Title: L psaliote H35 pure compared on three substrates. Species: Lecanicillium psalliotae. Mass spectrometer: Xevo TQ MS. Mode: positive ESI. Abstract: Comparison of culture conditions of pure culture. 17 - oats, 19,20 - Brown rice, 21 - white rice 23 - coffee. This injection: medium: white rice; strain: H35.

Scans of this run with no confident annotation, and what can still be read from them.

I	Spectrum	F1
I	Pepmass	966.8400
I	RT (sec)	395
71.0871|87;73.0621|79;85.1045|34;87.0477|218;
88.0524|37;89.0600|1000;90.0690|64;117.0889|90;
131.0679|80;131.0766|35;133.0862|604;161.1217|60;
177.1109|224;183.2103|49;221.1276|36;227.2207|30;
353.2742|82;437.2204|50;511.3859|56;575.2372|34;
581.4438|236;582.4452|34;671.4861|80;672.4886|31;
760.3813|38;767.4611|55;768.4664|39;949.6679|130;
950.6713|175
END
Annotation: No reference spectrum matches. No formula scored well. Fragments with one fitting formula: 133.0862 C6H13O3+, 89.0600 C4H9O2+. Possible markers: 133.0862 (polyethylene glycol unit), 89.0600 (polyethylene glycol unit).

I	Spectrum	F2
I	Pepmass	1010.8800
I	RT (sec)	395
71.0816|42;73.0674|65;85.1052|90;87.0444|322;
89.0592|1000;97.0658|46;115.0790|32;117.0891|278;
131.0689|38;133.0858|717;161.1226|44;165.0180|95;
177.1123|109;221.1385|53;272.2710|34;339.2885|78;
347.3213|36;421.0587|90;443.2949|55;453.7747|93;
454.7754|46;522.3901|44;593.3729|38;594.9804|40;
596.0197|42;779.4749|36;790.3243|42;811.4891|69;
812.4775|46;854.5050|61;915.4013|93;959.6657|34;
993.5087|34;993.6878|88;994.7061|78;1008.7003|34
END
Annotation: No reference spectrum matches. No formula scored well. Fragments with one fitting formula: 89.0592 C4H9O2+, 87.0444 C4H7O2+. Possible markers: 89.0592 (polyethylene glycol unit).

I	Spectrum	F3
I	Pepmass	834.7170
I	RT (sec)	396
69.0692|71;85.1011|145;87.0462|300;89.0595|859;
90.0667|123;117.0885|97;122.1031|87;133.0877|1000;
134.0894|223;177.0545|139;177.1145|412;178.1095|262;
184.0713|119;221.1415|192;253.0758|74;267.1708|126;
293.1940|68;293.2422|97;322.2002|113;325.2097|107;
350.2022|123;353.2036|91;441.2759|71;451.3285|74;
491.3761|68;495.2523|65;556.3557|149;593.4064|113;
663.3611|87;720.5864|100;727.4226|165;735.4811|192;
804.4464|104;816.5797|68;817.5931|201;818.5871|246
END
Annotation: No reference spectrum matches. No formula scored well. Fragments with one fitting formula: 89.0595 C4H9O2+, 85.1011 C6H13+. Possible markers: 89.0595 (polyethylene glycol unit).

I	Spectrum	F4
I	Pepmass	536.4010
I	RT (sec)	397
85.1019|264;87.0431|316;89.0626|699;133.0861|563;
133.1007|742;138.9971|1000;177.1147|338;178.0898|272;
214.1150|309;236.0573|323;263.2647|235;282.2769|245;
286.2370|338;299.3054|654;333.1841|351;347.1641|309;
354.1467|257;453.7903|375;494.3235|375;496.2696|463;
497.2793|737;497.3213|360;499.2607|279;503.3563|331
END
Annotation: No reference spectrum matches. No formula scored well. Fragments with one fitting formula: 133.0861 C6H13O3+, 85.1019 C6H13+. Possible markers: 133.0861 (polyethylene glycol unit).

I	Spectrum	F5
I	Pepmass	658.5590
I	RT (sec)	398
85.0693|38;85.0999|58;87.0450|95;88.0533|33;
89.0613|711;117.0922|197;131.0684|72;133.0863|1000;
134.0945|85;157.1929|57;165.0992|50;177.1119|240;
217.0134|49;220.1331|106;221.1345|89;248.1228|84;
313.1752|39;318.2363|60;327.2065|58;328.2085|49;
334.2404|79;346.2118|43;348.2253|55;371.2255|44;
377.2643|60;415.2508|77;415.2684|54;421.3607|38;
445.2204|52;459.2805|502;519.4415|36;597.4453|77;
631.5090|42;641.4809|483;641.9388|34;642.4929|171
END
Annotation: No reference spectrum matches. No formula scored well. Fragments with one fitting formula: 133.0863 C6H13O3+, 87.0450 C4H7O2+. Possible markers: 133.0863 (polyethylene glycol unit).

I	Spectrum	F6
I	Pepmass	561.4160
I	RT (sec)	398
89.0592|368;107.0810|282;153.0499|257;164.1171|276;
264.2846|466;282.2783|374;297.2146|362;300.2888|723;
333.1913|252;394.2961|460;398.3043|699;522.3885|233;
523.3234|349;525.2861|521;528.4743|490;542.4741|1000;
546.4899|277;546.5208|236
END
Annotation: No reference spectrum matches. No formula scored well. Fragments with one fitting formula: 107.0810 C3H11N2O2+, 89.0592 C4H9O2+. Possible markers: 89.0592 (polyethylene glycol unit).

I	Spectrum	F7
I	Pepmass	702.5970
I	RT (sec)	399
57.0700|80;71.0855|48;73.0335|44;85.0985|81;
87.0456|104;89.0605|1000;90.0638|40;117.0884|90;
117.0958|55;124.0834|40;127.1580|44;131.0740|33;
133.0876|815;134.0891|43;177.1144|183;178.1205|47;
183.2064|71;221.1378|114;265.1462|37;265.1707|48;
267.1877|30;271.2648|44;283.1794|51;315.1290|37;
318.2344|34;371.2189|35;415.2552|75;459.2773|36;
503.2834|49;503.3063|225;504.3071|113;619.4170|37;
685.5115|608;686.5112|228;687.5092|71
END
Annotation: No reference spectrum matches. No formula scored well. Fragments with one fitting formula: 89.0605 C4H9O2+, 57.0700 C4H9+. Possible markers: 89.0605 (polyethylene glycol unit).

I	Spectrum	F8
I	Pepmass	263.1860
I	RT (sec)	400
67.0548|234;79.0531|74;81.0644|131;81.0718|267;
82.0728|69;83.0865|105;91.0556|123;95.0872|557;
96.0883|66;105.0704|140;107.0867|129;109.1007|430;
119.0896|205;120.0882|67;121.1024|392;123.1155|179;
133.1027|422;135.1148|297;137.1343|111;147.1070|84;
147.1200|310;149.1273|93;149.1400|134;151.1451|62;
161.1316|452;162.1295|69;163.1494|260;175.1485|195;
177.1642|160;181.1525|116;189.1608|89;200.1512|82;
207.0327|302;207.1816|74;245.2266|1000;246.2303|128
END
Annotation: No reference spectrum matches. No formula scored well. Fragments with one fitting formula: 149.1400 C5H17N4O+, 83.0865 C6H11+.
